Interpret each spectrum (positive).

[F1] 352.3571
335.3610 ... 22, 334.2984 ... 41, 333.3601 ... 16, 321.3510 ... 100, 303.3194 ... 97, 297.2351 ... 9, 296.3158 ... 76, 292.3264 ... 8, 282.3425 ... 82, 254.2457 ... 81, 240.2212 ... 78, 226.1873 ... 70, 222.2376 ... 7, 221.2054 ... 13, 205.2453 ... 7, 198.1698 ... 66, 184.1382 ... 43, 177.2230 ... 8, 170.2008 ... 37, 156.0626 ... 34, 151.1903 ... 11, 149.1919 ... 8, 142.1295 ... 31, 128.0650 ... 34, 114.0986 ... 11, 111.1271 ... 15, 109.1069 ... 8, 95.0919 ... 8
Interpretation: Tentative composition C23H46NO+. Much of the strong signal is not assigned to this ion. RT 2817 s.

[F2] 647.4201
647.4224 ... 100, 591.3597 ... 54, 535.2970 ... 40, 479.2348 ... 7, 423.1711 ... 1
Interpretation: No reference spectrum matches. Candidate ion formulas, none certain: C30H63O14+ (score 0.34, explains 100%). Precursor loses C4H8 to 591.3597. RT 2878 s.

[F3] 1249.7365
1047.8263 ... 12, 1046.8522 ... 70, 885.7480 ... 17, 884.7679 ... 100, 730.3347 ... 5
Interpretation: Tentatively CCCCCCCCCCCCCC=CC(O)C(COC1OC(CO)C(OC2OC(CO)C(OC3OC(CO)C(O)C(O)C3NC(C)=O)C(OC3OC(CO)C(O)C(O)C3O)C2O)C(O)C1O)NC(=O)CCCCCCCCCCCCCCC or a related isomer (C60H110N2O23, [M+Na]+). Likely class: Sphingolipids. A better scan would help confirm this. Confidence 0.52. RT 2928 s.
Peak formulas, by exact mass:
  m/z 730.3347 C27H56NO21+

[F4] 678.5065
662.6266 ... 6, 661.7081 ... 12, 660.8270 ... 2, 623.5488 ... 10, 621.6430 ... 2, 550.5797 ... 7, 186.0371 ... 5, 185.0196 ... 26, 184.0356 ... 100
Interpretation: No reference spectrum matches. Candidate ion formulas, none certain: C36H73NO8P+ (score 0.42, explains 44%). RT 2942 s.

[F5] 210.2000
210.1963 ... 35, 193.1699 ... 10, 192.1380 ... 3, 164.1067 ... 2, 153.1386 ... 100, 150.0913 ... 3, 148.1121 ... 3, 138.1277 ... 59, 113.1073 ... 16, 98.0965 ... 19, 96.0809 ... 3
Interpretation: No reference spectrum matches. No confident formula. RT 2984 s.

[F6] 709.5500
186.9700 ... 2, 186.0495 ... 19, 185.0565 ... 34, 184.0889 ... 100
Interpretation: Tentative composition C37H78N2O8P+. Confidence 0.53. RT 3114 s.

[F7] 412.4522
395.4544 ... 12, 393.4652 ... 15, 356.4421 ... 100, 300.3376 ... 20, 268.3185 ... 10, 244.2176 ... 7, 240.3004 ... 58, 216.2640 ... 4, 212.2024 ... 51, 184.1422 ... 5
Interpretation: Tentative composition C27H58NO+. A better scan would help confirm this. RT 3156 s.

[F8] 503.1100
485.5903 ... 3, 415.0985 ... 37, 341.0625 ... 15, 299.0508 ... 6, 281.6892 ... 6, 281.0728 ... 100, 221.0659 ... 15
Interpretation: Likely siloxane background ion. A better scan would help confirm this. Confidence 0.93. RT 3373 s.

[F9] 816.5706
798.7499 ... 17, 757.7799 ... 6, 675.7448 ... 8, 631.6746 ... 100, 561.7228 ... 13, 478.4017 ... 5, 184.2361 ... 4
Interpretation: Ion formula C44H83NO10P+; adduct and structure open. A better scan would help confirm this. Much of the strong signal is not assigned to this ion. RT 3453 s.

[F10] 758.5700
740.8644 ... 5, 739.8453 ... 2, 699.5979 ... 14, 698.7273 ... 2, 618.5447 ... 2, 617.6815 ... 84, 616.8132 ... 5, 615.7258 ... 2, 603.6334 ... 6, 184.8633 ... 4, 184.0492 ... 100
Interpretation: Tentative composition C42H81NO8P+. Likely class: Glycerophospholipids. Confidence 0.79. RT 3487 s.

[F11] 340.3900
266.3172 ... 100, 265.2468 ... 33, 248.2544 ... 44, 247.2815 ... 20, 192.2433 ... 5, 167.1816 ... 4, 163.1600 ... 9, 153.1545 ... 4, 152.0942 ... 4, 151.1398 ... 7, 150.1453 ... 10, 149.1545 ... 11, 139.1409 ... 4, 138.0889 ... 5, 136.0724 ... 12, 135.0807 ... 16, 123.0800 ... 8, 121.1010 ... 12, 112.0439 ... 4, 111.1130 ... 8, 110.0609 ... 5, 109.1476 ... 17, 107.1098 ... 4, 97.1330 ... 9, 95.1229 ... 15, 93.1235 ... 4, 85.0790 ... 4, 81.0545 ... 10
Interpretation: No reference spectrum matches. No confident formula. By mass alone: 121.1010 C9H13+, 110.0609 C6H8NO+. RT 3509 s.

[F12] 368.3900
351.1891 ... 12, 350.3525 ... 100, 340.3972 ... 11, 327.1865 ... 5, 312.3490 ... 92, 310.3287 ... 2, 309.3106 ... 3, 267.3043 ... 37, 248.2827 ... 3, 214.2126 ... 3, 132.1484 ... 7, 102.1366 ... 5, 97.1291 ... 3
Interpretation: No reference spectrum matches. No confident formula. Precursor loses CO to 340.3972. By mass alone: 132.1484 C6H18N3+. RT 3543 s.

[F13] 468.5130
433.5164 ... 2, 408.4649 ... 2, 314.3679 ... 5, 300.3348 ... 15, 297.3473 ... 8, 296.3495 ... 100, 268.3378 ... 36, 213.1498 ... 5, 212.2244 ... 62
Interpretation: Tentative composition C31H66NO+. RT 3622 s.

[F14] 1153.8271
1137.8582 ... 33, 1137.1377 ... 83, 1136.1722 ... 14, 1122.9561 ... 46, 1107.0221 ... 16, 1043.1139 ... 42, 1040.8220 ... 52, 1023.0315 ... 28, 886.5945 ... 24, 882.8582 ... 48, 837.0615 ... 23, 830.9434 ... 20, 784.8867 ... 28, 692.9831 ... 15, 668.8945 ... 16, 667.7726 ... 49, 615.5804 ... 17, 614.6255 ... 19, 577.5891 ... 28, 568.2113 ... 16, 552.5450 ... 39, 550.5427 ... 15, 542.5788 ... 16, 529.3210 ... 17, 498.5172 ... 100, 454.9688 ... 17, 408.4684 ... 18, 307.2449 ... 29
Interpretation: Tentative composition C60H117N2O18+. Much of the strong signal is not assigned to this ion. RT 3637 s.

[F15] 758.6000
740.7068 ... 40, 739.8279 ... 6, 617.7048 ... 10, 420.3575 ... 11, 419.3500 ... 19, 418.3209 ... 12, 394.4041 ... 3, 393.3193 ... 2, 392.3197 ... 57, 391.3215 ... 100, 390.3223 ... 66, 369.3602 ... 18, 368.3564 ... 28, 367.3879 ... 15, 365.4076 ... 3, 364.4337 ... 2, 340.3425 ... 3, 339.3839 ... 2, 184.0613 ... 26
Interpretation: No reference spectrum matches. Candidate ion formulas, none certain: C43H85NO7P+ (score 0.18, explains 71%). RT 3674 s.

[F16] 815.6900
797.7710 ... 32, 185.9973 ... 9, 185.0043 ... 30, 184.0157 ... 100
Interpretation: A weak lead: SM 42:2;O2, C47H93N2O6P, [M+H]+. The selected precursor is its M+2 isotope peak. Confidence 0.50. RT 3682 s.

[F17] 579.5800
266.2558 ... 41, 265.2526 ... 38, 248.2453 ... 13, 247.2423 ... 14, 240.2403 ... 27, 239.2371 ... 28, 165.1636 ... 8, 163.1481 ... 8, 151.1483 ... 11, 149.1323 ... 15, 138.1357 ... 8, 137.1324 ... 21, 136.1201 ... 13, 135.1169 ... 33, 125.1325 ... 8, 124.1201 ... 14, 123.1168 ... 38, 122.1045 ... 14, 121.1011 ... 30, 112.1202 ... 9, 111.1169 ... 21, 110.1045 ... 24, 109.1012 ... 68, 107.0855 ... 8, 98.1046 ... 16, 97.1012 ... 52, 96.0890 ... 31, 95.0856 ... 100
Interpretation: Tentative composition C37H75N2O2+. Another ion of the same compound would help confirm this. Confidence 0.58. RT 3726 s.
Peak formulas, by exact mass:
  m/z 95.0856 C7H11+
  m/z 97.1012 C7H13+
  m/z 107.0855 C8H11+
  m/z 109.1012 C8H13+
  m/z 111.1169 C8H15+
  m/z 121.1011 C9H13+
  m/z 123.1168 C9H15+
  m/z 125.1325 C9H17+
  m/z 135.1169 C10H15+
  m/z 137.1324 C10H17+
  m/z 149.1323 C11H17+
  m/z 151.1483 C11H19+
  m/z 163.1481 C12H19+
  m/z 165.1636 C12H21+
  m/z 239.2371 C16H31O+
  m/z 247.2423 C18H31+
  m/z 265.2526 C18H33O+

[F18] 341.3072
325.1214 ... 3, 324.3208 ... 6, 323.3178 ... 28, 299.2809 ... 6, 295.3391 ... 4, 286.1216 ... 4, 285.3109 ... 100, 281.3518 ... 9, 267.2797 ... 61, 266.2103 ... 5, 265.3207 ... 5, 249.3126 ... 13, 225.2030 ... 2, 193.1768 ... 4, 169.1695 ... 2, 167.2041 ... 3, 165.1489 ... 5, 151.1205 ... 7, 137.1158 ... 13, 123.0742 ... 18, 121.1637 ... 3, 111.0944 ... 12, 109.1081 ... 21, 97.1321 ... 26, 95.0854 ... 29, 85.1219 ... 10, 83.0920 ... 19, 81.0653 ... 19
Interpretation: Ion formula C21H41O3+; adduct and structure open. A better scan would help confirm this. Much of the strong signal is not assigned to this ion. RT 3770 s.

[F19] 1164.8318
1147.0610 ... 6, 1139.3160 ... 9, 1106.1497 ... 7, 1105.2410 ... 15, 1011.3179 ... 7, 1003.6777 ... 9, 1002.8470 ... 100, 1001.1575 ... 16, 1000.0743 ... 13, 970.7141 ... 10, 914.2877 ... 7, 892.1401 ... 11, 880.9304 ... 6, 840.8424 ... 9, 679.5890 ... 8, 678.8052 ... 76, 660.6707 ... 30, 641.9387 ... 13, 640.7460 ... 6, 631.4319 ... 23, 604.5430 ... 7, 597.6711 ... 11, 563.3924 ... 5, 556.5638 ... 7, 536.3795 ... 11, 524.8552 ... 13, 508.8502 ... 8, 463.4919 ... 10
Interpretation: Tentative composition C62H118NO18+. RT 3779 s.

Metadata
Source: Homo sapiens
Mass spectrometer: LTQ Orbitrap Velos
Preparation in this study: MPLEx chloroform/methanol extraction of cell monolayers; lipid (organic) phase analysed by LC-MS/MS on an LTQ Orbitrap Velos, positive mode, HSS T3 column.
This injection: treatment: mock infection; method: lipidomics LC-MS/MS positive mode, HSS T3 column, LTQ Orbitrap Velos; material: primary human airway epithelial cells; time: 0 h
Study: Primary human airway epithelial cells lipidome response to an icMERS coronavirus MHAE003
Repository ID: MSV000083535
